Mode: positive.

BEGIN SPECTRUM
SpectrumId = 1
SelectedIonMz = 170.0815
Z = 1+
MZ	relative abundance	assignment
170.081	100	precursor
100.112	53
152.071	39	C8H10NO2+ loss of H2O
152.082	19
126.055	19	C6H8NO2+ loss of C2H4O
109.065	16	C7H9O+ loss of CH3NO2
142.147	14
70.066	11	C4H8N+ loss of C4H4O3
72.081	10	C4H10N+ loss of C4H2O3
111.044	10	C6H7O2+ loss of C2H5NO
128.071	10	C6H10NO2+ loss of C2H2O
111.081	8	C7H11O+ loss of CHNO2
84.081	7	C5H10N+ loss of C3H2O3
130.087	7
130.050	7	C5H8NO3+ loss of C3H4
134.060	7	C8H8NO+ loss of 2 H2O
81.070	7	C6H9+ loss of C2H3NO3
125.108	7
110.060	6	C6H8NO+ loss of C2H4O2
124.112	6
89.071	6
100.076	6	C5H10NO+ loss of C3H2O2
123.081	6
124.076	5	C7H10NO+ loss of CH2O2
82.065	5	C5H8N+ loss of C3H4O3
112.076	5	C6H10NO+ loss of C2H2O2
84.045	5	C4H6NO+ loss of C4H6O2
83.086	4	C6H11+ loss of C2HNO3
79.054	4	C6H7+ loss of C2H5NO3
126.956	4
113.107	4
124.087	4
125.060	4	C7H9O2+ loss of CH3NO
125.096	4
114.055	4	C5H8NO2+ loss of C3H4O
107.086	4
END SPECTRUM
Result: Ion formula probably C8H12NO3+. Retention 20 s.

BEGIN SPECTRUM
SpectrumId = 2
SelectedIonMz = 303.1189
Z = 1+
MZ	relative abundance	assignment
257.113	100	C11H17N2O5+ loss of CH2O2
184.980	79
72.081	67	C4H10N+
86.097	64	C5H12N+
303.119	46	precursor
84.081	44	C5H10N+
194.082	26	C10H12NO3+ loss of C2H7NO4
116.071	23	C5H10NO2+ loss of C7H9NO5
205.082	21	C7H13N2O5+ loss of C5H6O2
164.930	21
89.042	19
243.171	15
215.103	15	C9H15N2O4+ loss of C3H4O3
221.092	14	C11H13N2O3+ loss of CH6O4
239.103	14	C11H15N2O4+ loss of CH2O2 + H2O
70.065	14	C4H8N+
176.071	13	C10H10NO2+ loss of C2H9NO5
258.117	13
130.087	12	C6H12NO2+ loss of C6H7NO5
187.108	11	C8H15N2O3+ loss of C4H4O4
147.113	10	C6H15N2O2+ loss of C6H4O5
191.067	9	C6H11N2O5+ loss of C6H8O2
201.124	9	C9H17N2O3+ loss of C3H2O4
159.077	9	C6H11N2O3+ loss of C6H8O4
129.103	8	C6H13N2O+ loss of C6H6O6
229.118	8	C10H17N2O4+ loss of C2H2O3
128.107	8	C7H14NO+ loss of C5H5NO6
169.097	8	C8H13N2O2+ loss of C4H6O5
186.912	7
84.045	7	C4H6NO+
177.103	7	C10H13N2O+ loss of C2H6O6
189.124	7	C8H17N2O3+ loss of C4H2O4
88.039	7	C3H6NO2+
187.072	7	C7H11N2O4+ loss of C5H8O3
102.055	7	C4H8NO2+
90.055	6	C3H8NO2+
END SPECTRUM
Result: Ion formula probably C12H19N2O7+. Retention 20 s.

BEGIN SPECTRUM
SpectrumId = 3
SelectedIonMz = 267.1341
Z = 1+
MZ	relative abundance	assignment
267.134	100	precursor
84.081	36	C5H10N+ loss of C8H9NO4
130.087	26	C6H12NO2+ loss of C7H7NO2
96.044	12	C5H6NO+ loss of C8H13NO3
126.092	11	C7H12NO+ loss of C6H7NO3
137.046	10
172.097	6	C8H14NO3+ loss of C5H5NO
86.097	4	C5H12N+ loss of C8H7NO4
85.065	4	C5H9O+ loss of C8H10N2O3
60.045	4	C2H6NO+
136.062	4
197.056	3	C8H9N2O4+ loss of C5H10
154.086	3	C8H12NO2+ loss of C5H7NO2
225.124	2	C11H17N2O3+ loss of C2H2O
110.097	2	C7H12N+ loss of C6H7NO4
110.071	2
85.084	2
67.055	2	C5H7+
131.090	2
180.102	1
102.091	1
249.124	1
END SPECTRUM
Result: Ion formula C13H19N2O4+; adduct and structure open. Likely class: Carboxylic acids and derivatives. A better scan would help confirm this. Retention 20 s.
Chance of each structure for C13H18N2O4 [M+H]+: 0.10 CC(=O)NC(CCCCn1ccc(=O)cc1)C(=O)O (in silico); 0.03 CC(=O)NC(CCCC[n+]1cccc(O)c1)C(=O)[O-] (in silico); 0.87 none of these

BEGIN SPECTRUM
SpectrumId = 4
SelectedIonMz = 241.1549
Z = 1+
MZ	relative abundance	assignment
241.155	100	precursor
184.980	14
84.081	5	C5H10N+ loss of C7H11NO3
225.087	5
70.065	5	C4H8N+ loss of C8H13NO3
86.060	4	C4H8NO+ loss of C8H13NO2
142.948	3
84.045	3	C4H6NO+ loss of C8H15NO2
197.092	3	C9H13N2O3+ loss of C3H8
128.107	2	C7H14NO+ loss of C5H7NO2
114.066	2
58.066	2	C3H8N+ loss of C9H13NO3
128.071	2	C6H10NO2+ loss of C6H11NO
111.044	2	C6H7O2+ loss of C6H14N2O
196.097	2	C10H14NO3+ loss of C2H7N
172.072	2
224.103	2
130.087	2	C6H12NO2+ loss of C6H9NO
196.109	2
72.081	2	C4H10N+ loss of C8H11NO3
110.072	1
212.103	1
86.097	1	C5H12N+ loss of C7H9NO3
105.037	1
126.066	1
98.097	1	C6H12N+ loss of C6H9NO3
195.124	1
223.108	1
131.129	1
199.109	1	C9H15N2O3+ loss of C3H6
179.118	1	C10H15N2O+ loss of C2H6O2
82.065	1	C5H8N+ loss of C7H13NO3
224.092	1
142.048	1
128.082	1
70.029	1	C3H4NO+ loss of C9H17NO2
END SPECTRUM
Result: Likely formula C12H20N2O3 ([M+H]+, ion C12H21N2O3+). A better scan would help confirm this. Retention 21 s.

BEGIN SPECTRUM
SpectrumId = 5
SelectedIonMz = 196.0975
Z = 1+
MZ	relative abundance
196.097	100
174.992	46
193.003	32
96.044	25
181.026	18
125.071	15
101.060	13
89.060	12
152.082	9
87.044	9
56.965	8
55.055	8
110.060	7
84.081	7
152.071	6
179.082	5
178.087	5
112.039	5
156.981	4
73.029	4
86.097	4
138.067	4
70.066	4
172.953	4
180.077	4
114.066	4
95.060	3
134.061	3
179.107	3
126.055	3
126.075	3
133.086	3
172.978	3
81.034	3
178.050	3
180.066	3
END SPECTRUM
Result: Ion formula probably C10H14NO3+. A better scan would help confirm this. Retention 21 s.

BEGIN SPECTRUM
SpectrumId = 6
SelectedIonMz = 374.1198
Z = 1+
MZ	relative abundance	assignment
147.077	100	C5H11N2O3+
86.097	82	C5H12N+
130.050	64	C5H8NO3+
84.045	49	C4H6NO+
84.081	47	C5H10N+
148.061	45	C5H10NO4+
102.055	43	C4H8NO2+
227.067	32	C9H11N2O5+ loss of C5H9NO4
201.124	24	C9H17N2O3+ loss of C5H3NO6
130.087	23	C6H12NO2+
70.065	23	C4H8N+
147.113	23	C6H15N2O2+
116.071	22	C5H10NO2+
262.104	21	C9H16N3O6+ loss of C5H4O3
209.056	20	C9H9N2O4+ loss of C5H11NO5
129.103	19	C6H13N2O+
263.087	19	C9H15N2O7+ loss of C5H5NO2
181.061	18	C8H9N2O3+ loss of C6H11NO6
229.119	16	C10H17N2O4+ loss of C4H3NO5
88.039	13	C3H6NO2+
139.050	12	C6H7N2O2+
245.077	12	C9H13N2O6+ loss of C5H7NO3
133.061	11	C4H9N2O3+
285.181	11
109.029	10	C6H5O2+
72.081	9	C4H10N+
217.082	9	C8H13N2O5+ loss of C6H7NO4
183.113	8	C9H15N2O2+ loss of C5H5NO7
244.093	8	C9H14N3O5+ loss of C5H6O4
185.056	7	C7H9N2O4+ loss of C7H11NO5
199.072	7	C8H11N2O4+ loss of C6H9NO5
110.071	7	C5H8N3+
101.071	6	C4H9N2O+
89.042	6
81.034	6	C5H5O+
339.155	6
END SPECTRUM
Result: Likely formula C14H19N3O9 ([M+H]+, ion C14H20N3O9+). Retention 22 s.

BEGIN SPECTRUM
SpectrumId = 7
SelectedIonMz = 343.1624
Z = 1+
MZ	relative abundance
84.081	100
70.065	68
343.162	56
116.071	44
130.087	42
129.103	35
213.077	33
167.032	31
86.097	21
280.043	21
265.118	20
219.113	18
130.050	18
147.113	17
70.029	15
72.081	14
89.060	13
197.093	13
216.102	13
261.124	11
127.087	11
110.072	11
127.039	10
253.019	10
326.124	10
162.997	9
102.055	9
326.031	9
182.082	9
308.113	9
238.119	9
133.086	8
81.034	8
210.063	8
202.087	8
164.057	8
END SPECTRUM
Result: Low-mass fragments fit 164.057 C6H6N5O+, 147.113 C6H15N2O2+, 133.086 C6H13O3+, 130.087 C6H12NO2+, 130.050 C5H8NO3+, 129.103 C6H13N2O+, 127.087 C6H11N2O+, 127.039 C6H7O3+, 116.071 C5H10NO2+, 110.072 C5H8N3+, 102.055 C4H8NO2+, 89.060 C4H9O2+, 86.097 C5H12N+, 84.081 C5H10N+, 81.034 C5H5O+, 72.081 C4H10N+, 70.065 C4H8N+, 70.029 C3H4NO+. Possible markers: 86.097 (leucine or isoleucine immonium), 84.081 (lysine or pipecolate immonium), 70.065 (proline immonium). No formula scored well. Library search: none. Retention 22 s.

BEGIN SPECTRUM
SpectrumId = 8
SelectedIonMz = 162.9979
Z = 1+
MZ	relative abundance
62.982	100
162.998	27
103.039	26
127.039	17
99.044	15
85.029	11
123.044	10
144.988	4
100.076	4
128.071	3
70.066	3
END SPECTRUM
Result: No formula scored well. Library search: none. Retention 22 s.

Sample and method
Organism: Mus musculus
MS platform: Q Exactive
Preparation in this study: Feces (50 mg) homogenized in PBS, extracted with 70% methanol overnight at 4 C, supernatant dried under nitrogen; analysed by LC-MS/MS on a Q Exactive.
Material: feces
Data set: Mono-Colonized GF Reporter Mice
